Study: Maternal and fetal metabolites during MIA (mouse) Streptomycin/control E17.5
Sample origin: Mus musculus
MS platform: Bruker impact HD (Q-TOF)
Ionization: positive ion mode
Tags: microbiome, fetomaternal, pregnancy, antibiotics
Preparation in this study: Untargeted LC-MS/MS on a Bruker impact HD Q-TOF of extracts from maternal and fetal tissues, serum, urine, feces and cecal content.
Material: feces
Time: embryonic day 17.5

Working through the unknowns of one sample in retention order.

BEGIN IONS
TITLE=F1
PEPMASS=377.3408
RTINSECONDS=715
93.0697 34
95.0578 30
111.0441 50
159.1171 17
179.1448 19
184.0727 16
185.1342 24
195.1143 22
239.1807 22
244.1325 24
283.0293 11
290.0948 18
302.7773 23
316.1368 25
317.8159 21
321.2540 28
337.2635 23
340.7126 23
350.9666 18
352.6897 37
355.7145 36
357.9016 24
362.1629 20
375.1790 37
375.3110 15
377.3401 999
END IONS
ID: Fragments with one fitting formula: 111.0441 C6H7O2+, 93.0697 C7H9+. No confident formula. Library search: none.

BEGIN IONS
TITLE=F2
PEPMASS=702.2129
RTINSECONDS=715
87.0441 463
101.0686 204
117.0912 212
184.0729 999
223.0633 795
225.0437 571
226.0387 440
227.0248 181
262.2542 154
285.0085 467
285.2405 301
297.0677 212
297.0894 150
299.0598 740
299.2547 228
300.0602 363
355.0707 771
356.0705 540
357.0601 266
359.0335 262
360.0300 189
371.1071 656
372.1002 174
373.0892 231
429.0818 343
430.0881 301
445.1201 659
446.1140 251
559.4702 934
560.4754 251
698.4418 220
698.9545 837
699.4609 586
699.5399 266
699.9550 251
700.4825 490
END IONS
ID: Fragments with one fitting formula: 117.0912 C6H13O2+, 87.0441 C4H7O2+. No confident formula. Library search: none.

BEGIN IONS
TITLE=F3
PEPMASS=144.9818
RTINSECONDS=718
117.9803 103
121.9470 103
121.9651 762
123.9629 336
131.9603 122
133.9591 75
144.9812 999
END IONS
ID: Reads as inorganic or metal-containing ion.
